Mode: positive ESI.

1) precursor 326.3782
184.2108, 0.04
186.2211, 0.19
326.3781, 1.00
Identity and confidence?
[M]+ of C22H48N; a weak lead is Didecyl-dimethylammonium, CCCCCCCCCC[N+](C)(C)CCCCCCCCCC or something close to it. Class: Organonitrogen compounds. This scan alone may not settle the call. Confidence 0.58. It comes off at 465 s.
Peak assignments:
  186.2211 C12H28N+
  326.3781 precursor
Chance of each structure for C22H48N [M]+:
  Didecyl-dimethylammonium, CCCCCCCCCC[N+](C)(C)CCCCCCCCCC (58%)
  something else (42%)

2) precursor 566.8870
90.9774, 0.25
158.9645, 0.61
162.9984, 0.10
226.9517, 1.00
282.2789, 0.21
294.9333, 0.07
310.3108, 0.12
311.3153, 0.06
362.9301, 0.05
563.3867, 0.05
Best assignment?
Probably not a sample metabolite as such: salt cluster ion, C8O8F12Na5+. Confidence 0.82. It comes off at 666 s.

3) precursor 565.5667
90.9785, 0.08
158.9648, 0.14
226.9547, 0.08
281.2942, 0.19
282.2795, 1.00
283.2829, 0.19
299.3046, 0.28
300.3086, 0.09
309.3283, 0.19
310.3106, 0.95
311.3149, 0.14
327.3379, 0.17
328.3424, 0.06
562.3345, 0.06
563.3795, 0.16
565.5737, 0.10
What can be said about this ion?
Tentative composition C36H73N2O2+. The call may need more than this one scan. Confidence 0.83. It comes off at 628 s.
Peak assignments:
  282.2795 C18H36NO+
  310.3106 C20H40NO+
  327.3379 C20H43N2O+
  565.5737 precursor
Chance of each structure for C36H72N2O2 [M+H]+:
  N-[2-(hexadecanoylamino)ethyl]octadecanamide, CCCCCCCCCCCCCCCCCC(=O)NCCNC(=O)CCCCCCCCCCCCCCC (11%)
  CCCCCCCCCCCCCCCC(=O)NCCN(CC)C(=O)CCCCCCCCCCCCCCC (in silico) (5%)
  something else (84%)

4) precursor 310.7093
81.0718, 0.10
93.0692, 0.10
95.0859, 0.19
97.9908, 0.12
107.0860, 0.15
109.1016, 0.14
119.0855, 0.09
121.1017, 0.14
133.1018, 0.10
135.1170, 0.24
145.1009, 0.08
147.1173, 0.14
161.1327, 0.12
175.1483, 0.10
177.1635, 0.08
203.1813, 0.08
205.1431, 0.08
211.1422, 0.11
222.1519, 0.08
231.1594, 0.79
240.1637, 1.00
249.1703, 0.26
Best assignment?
Fragments with one fitting formula: 109.1016 C8H13+, 107.0860 C8H11+, 95.0859 C7H11+. It comes off at 459 s.

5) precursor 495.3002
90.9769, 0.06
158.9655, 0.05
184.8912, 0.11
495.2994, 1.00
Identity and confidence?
Tentative composition C33H39N2O2+. This scan alone may not settle the call. It comes off at 573 s.

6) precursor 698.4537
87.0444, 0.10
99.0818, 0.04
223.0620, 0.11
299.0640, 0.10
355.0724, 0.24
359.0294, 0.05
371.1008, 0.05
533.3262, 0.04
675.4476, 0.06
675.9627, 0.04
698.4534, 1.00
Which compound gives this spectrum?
Reads as siloxane background ion. Confidence 0.95. It comes off at 588 s.

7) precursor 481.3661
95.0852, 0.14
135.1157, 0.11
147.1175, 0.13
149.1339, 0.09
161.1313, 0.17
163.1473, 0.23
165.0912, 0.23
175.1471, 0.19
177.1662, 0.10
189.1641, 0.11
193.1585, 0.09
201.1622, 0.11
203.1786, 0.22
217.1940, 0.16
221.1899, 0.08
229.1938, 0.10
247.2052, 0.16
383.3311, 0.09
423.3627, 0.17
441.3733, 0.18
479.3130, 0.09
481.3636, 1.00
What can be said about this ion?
Ion C30H50NaO3+, likely [M+Na]+ of C30H50O3; structure open. This scan alone may not settle the call. Confidence 0.81. It comes off at 460 s.
Peak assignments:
  95.0852 C7H11+
  147.1175 C11H15+
  165.0912 C10H13O2+
  189.1641 C14H21+
  193.1585 C13H21O+
  221.1899 C15H25O+
  247.2052 C17H27O+
  383.3311 C27H43O+ loss of C3H7NaO2
  423.3627 C30H47O+ loss of H3NaO2
  441.3733 C30H49O2+ loss of HNaO
  481.3636 precursor

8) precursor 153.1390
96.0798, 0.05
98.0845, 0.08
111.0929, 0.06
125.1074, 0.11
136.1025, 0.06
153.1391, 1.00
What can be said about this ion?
Composition C9H17N2+; not identified further. Class: Azepanes. This scan alone may not settle the call. Confidence 0.96. It comes off at 647 s.
Peak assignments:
  125.1074 C7H13N2+ loss of C2H4
  153.1391 precursor

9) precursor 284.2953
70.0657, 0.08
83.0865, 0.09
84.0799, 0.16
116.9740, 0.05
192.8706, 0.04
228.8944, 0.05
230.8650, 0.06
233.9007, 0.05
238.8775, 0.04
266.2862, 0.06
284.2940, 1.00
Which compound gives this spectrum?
Tentative composition C18H38NO+. It comes off at 578 s.

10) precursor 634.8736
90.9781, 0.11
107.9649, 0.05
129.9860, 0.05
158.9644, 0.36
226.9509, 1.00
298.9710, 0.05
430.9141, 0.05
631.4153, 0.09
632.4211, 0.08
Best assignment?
Reads as inorganic or metal-containing ion. Confidence 0.80. It comes off at 686 s.

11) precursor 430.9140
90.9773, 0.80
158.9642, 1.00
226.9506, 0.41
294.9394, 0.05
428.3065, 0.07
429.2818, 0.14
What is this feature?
Probably not a sample metabolite as such: salt cluster ion, C6H6O12Na7+. Confidence 0.84. It comes off at 681 s.

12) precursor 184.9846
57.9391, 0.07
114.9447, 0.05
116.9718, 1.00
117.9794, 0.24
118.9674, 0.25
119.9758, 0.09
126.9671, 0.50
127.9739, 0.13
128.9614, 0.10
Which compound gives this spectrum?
Reads as inorganic or metal-containing ion. Confidence 0.80. It comes off at 632 s.

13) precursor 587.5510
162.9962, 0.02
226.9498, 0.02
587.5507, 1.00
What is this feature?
Reads as inorganic or metal-containing ion. This scan alone may not settle the call. Confidence 0.76. It comes off at 627 s.

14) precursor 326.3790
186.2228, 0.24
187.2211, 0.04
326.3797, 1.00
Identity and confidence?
[M]+ of C22H48N; a weak lead is Didecyl-dimethylammonium, CCCCCCCCCC[N+](C)(C)CCCCCCCCCC or something close to it. Class: Organonitrogen compounds. This scan alone may not settle the call. Confidence 0.57. It comes off at 467 s.
Peak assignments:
  186.2228 C12H28N+
  326.3797 precursor
Chance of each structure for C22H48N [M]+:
  Didecyl-dimethylammonium, CCCCCCCCCC[N+](C)(C)CCCCCCCCCC (57%)
  something else (43%)

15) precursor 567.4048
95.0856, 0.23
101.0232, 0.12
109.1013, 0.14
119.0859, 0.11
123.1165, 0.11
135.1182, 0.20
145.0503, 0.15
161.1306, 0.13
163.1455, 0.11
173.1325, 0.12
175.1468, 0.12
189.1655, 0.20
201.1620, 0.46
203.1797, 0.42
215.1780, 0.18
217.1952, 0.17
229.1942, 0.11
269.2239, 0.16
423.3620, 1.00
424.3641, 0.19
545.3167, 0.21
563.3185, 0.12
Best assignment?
Tentative composition C36H55O5+. Class: Prenol lipids. Confidence 0.84. It comes off at 485 s.
Peak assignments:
  95.0856 C7H11+
  101.0232 C4H5O3+
  109.1013 C8H13+
  119.0859 C9H11+
  123.1165 C9H15+
  145.0503 C6H9O4+
  173.1325 C13H17+
  203.1797 C15H23+
  217.1952 C16H25+
  423.3620 C30H47O+

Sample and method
Source: Mus musculus
Mass spectrometer: maXis
Preparation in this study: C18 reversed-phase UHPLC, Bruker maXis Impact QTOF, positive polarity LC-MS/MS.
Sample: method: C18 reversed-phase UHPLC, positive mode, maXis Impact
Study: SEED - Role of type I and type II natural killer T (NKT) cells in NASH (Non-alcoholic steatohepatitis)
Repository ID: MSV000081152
